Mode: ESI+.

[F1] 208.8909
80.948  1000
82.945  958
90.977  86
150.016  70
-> Reads as inorganic or metal-containing ion. (p = 0.80). tR 19 s.

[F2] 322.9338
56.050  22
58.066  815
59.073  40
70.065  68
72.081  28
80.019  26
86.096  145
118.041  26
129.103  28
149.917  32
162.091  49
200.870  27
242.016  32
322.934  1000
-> By mass alone: 86.096 C5H12N+, 70.065 C4H8N+, 58.066 C3H8N+. Possible markers: 86.096 (leucine or isoleucine immonium). tR 130 s.

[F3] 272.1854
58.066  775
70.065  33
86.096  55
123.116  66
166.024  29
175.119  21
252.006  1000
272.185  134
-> Likely formula C14H25NO4 ([M+H]+, ion C14H26NO4+). Some main peaks are unassigned, so the spectrum may be mixed. tR 136 s.

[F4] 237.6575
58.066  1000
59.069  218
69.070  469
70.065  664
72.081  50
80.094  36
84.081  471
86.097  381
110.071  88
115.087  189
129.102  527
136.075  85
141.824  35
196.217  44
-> No annotation. tR 138 s.

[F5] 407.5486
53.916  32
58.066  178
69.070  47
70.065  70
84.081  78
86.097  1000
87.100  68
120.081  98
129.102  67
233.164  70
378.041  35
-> By mass alone: 129.102 C6H13N2O+, 120.081 C8H10N+, 86.097 C5H12N+, 84.081 C5H10N+, 70.065 C4H8N+, 58.066 C3H8N+. Possible markers: 86.097 (leucine or isoleucine immonium). tR 139 s.

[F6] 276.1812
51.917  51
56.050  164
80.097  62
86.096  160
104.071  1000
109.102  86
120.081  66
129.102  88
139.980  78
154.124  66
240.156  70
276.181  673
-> By mass alone: 109.102 C8H13+, 104.071 C4H10NO2+, 86.096 C5H12N+, 56.050 C3H6N+. Possible markers: 86.096 (leucine or isoleucine immonium). Formula candidates: C13H26NO5+ (60% of fragment height). tR 151 s.

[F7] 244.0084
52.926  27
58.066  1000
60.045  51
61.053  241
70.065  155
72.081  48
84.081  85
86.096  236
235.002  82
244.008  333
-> By mass alone: 60.045 C2H6NO+. tR 154 s.

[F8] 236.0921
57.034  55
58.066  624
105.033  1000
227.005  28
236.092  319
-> Formula candidates: C12H14NO4+ (85% of fragment height). The first would be C12H13NO4 as [M+H]+. Under C12H14NO4+: main product ions: 105.033 C7H5O+, 58.066 C3H8N+, 57.034 C3H5O+. tR 154 s.

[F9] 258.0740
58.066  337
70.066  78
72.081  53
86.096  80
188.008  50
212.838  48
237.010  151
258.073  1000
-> By mass alone: 86.096 C5H12N+, 72.081 C4H10N+, 70.066 C4H8N+, 58.066 C3H8N+. Possible markers: 86.096 (leucine or isoleucine immonium), 70.066 (proline immonium). tR 155 s.

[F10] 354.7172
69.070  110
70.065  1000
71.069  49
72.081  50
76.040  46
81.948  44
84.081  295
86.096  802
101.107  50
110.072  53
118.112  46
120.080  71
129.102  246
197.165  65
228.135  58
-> By mass alone: 129.102 C6H13N2O+, 120.080 C8H10N+, 110.072 C5H8N3+, 101.107 C5H13N2+, 86.096 C5H12N+, 84.081 C5H10N+, 72.081 C4H10N+, 70.065 C4H8N+, 69.070 C5H9+. Possible markers: 86.096 (leucine or isoleucine immonium), 84.081 (lysine or pipecolate immonium), 70.065 (proline immonium). tR 171 s.

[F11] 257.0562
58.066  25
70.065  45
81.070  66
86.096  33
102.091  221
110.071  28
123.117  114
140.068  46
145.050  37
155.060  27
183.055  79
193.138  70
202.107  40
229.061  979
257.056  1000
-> Likely formula C13H8N2O4 ([M+H]+, ion C13H9N2O4+). (p = 0.85). tR 180 s.
Fragment ions: 257.056 C13H9N2O4+ (precursor); 229.061 C12H9N2O3+ (CO lost); 183.055 C11H7N2O+ (C2H2O3 lost)
Chance of each structure for C13H8N2O4 [M+H]+: Phenacein, O=C(O)c1cc(=O)cc2[nH]c3c(O)cccc3nc1-2 0.12; 9H-pyrido[3,4-b]indole-1,3-dicarboxylic acid, O=C(O)c1cc2c([nH]c3ccccc32)c(C(=O)O)n1 (in silico) 0.05; not listed 0.83

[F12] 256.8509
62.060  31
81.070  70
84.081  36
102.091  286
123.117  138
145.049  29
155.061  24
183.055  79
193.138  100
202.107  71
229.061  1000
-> No confident match or formula. tR 181 s.

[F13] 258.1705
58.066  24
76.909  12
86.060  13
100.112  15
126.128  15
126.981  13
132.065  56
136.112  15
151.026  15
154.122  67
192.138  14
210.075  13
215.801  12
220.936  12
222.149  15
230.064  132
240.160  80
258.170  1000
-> Mass differences fit H2O to 240.160, 2 H2O to 222.149, C5H8O4 to 126.128. By mass alone: 154.122 C9H16NO+, 136.112 C9H14N+, 132.065 C5H10NO3+, 126.128 C8H16N+, 100.112 C6H14N+, 86.060 C4H8NO+, 58.066 C3H8N+. tR 185 s.

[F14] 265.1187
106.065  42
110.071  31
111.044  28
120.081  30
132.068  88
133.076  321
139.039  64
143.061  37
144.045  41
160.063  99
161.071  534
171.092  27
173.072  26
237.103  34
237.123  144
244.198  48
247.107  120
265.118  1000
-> Mass differences fit H2O to 247.107, CO to 237.123, C5H8O4 to 133.076. Formula candidates: C13H17N2O4+ (80% of fragment height). The first would be C13H16N2O4 as [M+H]+. Under C13H17N2O4+: fragments: 247.107 C13H15N2O3+, 237.123 C12H17N2O3+, 171.092 C11H11N2+, 161.071 C9H9N2O+, 144.045 C9H6NO+, 143.061 C9H7N2+, 139.039 C7H7O3+, 133.076 C8H9N2+, 120.081 C8H10N+, 111.044 C6H7O2+, 106.065 C7H8N+. tR 190 s.

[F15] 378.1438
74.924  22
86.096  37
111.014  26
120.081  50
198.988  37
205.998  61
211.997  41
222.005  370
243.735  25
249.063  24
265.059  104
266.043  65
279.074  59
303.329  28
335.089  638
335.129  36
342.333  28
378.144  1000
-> By mass alone: 120.081 C8H10N+, 86.096 C5H12N+. tR 199 s.

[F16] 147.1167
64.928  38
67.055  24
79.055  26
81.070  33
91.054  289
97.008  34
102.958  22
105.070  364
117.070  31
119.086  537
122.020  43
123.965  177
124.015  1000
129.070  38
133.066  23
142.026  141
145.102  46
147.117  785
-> Ion formula C11H15+; adduct and structure open. A better scan would help confirm this. tR 253 s.

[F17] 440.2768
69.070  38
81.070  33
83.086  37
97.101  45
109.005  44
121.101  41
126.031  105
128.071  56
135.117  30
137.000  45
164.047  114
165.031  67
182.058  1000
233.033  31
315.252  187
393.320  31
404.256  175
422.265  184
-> Best ion formula, uncertain: C25H39NNaO4+. This ion alone may not settle the call. (p = 0.58). tR 272 s.
Fragment ions: 422.265 C25H37NNaO3+ (H2O lost); 315.252 C18H35O4+; 182.058 C10H9NNaO+; 165.031 C10H6NaO+; 164.047 C10H7NNa+; 128.071 C6H10NO2+; 126.031 C7H5NNa+; 121.101 C9H13+; 97.101 C7H13+

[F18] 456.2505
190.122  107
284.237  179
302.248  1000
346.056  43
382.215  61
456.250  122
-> Best ion formula, uncertain: C23H39NO6P+. This ion alone may not settle the call. (p = 0.59). tR 272 s.
Fragment ions: 456.250 C23H39NO6P+ (precursor); 382.215 C20H33NO4P+ (C3H6O2 lost); 302.248 C20H32NO+; 284.237 C20H30N+; 190.122 C12H16NO+

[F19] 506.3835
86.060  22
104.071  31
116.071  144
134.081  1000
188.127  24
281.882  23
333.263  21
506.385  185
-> Best ion formula, uncertain: C30H52NO5+. (p = 0.76). tR 294 s.
Fragment ions: 506.385 C30H52NO5+ (precursor); 134.081 C5H12NO3+; 116.071 C5H10NO2+

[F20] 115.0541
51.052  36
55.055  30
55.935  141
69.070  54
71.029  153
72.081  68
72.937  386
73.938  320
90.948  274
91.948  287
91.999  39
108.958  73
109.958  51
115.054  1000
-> Best ion formula, uncertain: C9H7+. This ion alone may not settle the call. Some main peaks are unassigned, so the spectrum may be mixed. tR 298 s.

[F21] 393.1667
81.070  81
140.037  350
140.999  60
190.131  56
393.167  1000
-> Ion formula C22H26NaO5+; adduct and structure open. This ion alone may not settle the call. tR 320 s.

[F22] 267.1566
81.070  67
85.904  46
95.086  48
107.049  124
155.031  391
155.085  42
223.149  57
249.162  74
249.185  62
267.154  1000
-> By mass alone: 95.086 C7H11+, 81.070 C6H9+. tR 321 s.

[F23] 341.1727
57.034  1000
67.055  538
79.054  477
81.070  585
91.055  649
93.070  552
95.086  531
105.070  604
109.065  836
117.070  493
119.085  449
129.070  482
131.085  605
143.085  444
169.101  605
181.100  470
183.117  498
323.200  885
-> Best ion formula, uncertain: C19H26NaO4+. This ion alone may not settle the call. (p = 0.88). tR 329 s.
Fragment ions: 183.117 C14H15+; 181.100 C14H13+; 169.101 C13H13+; 143.085 C11H11+; 131.085 C10H11+; 129.070 C10H9+; 119.085 C9H11+; 117.070 C9H9+; 109.065 C7H9O+; 105.070 C8H9+; 95.086 C7H11+; 93.070 C7H9+; 91.055 C7H7+; 81.070 C6H9+; 79.054 C6H7+; 67.055 C5H7+; 57.034 C3H5O+

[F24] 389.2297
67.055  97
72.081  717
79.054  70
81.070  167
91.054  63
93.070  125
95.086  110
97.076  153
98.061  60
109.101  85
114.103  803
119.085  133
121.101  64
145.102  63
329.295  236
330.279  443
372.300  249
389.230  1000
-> Ion formula C21H34NaO5+; adduct and structure open. A better scan would help confirm this. tR 340 s.

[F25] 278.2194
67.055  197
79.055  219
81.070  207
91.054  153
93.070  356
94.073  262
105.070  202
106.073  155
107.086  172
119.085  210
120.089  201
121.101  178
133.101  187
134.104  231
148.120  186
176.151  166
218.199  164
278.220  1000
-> Ion formula C18H29O2+; adduct and structure open. The selected precursor is its M+1 isotope peak. tR 353 s.

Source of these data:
Source given for the study: environmental samples
MS platform: Q Exactive
Study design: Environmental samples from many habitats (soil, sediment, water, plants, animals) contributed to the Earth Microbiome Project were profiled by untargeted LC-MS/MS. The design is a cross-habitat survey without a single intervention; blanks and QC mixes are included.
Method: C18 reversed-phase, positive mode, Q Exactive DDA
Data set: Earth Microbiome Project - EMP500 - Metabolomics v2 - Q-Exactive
